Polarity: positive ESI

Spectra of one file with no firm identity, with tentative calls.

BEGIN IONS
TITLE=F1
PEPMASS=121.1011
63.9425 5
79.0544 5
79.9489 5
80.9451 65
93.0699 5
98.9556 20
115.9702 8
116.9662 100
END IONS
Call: Best ion formula, uncertain: C9H13+. This spectrum alone may not be enough to confirm it. Some main peaks are unassigned, so the spectrum may be mixed.

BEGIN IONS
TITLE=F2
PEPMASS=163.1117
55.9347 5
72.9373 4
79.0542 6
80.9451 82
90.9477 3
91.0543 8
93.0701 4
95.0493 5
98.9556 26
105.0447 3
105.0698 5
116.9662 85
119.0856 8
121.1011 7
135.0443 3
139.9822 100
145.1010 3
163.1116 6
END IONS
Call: Best ion formula, uncertain: C11H15O+. Some main peaks are unassigned, so the spectrum may be mixed.

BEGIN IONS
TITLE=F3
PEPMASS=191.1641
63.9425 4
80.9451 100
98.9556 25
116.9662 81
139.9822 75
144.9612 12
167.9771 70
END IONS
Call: Reads as inorganic or metal-containing ion.

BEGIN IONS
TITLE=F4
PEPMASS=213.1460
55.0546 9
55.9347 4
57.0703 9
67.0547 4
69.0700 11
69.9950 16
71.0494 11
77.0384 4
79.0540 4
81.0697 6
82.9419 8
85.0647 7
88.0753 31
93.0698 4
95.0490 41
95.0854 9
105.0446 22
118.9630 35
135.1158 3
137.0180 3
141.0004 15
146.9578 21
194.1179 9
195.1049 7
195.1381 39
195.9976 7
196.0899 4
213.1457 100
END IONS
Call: By mass alone: 57.0703 C4H9+. No confident formula. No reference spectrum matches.

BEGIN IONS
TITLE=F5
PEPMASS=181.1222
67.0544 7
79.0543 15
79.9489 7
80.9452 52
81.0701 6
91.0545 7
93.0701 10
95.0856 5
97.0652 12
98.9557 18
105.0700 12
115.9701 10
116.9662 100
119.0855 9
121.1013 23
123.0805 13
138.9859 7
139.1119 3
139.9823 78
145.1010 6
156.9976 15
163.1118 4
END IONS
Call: Composition C11H17O2+; not identified further. Some main peaks are unassigned, so the spectrum may be mixed.

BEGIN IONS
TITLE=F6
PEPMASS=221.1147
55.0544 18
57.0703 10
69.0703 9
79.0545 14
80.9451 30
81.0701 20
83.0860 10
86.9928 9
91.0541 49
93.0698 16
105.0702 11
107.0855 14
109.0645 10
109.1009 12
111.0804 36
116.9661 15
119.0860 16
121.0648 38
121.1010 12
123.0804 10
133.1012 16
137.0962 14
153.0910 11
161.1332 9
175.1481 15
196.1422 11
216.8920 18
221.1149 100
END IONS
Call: Best ion formula, uncertain: C11H18NaO3+. This spectrum alone may not be enough to confirm it.
Assigned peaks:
  55.0544 C4H7+
  57.0703 C4H9+
  69.0703 C5H9+
  79.0545 C6H7+
  81.0701 C6H9+
  83.0860 C6H11+
  91.0541 C7H7+
  93.0698 C7H9+
  105.0702 C8H9+
  107.0855 C8H11+
  109.0645 C7H9O+
  109.1009 C8H13+
  111.0804 C7H11O+
  119.0860 C9H11+
  121.0648 C8H9O+
  121.1010 C9H13+
  123.0804 C8H11O+ loss of C3H7NaO2
  133.1012 C10H13+ loss of CH5NaO3
  137.0962 C9H13O+ loss of C2H5NaO2
  153.0910 C9H13O2+ loss of C2H5NaO
  221.1149 precursor

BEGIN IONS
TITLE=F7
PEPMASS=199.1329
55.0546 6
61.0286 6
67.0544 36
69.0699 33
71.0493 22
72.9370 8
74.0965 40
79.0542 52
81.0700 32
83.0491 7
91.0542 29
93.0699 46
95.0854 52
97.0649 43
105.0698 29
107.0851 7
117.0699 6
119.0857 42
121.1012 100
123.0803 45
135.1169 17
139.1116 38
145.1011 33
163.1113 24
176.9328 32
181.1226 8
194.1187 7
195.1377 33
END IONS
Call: Ion C11H19O3+, likely [M+H]+ of C11H18O3; structure open.
Assigned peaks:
  55.0546 C4H7+
  61.0286 C2H5O2+
  67.0544 C5H7+
  69.0699 C5H9+
  71.0493 C4H7O+
  79.0542 C6H7+
  81.0700 C6H9+
  83.0491 C5H7O+
  91.0542 C7H7+
  93.0699 C7H9+
  95.0854 C7H11+
  97.0649 C6H9O+
  105.0698 C8H9+ loss of C3H10O3
  107.0851 C8H11+ loss of C3H8O3
  117.0699 C9H9+ loss of C2H10O3
  119.0857 C9H11+ loss of C2H8O3
  121.1012 C9H13+ loss of C2H6O3
  123.0803 C8H11O+ loss of C3H8O2
  135.1169 C10H15+ loss of CH2O2 + H2O
  139.1116 C9H15O+ loss of C2H4O2
  145.1011 C11H13+ loss of 3 H2O
  163.1113 C11H15O+ loss of 2 H2O
  181.1226 C11H17O2+ loss of H2O
Chance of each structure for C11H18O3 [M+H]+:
  5-(6-oxoheptyl)oxolan-2-one, CC(=O)CCCCCC1CCC(=O)O1: 0.07
  1-[(2S,4R,6S)-4-hydroxy-6-prop-2-enyloxan-2-yl]propan-2-one, C=CCC1CC(O)CC(CC(C)=O)O1: 0.06
  other: 0.87

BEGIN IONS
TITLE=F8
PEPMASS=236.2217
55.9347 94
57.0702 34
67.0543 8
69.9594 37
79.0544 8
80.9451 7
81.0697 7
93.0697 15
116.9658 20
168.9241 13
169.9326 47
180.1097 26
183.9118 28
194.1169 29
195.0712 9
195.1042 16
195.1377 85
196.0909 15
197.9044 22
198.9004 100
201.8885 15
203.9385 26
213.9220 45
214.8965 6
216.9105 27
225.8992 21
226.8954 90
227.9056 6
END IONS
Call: No confident formula. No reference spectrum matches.
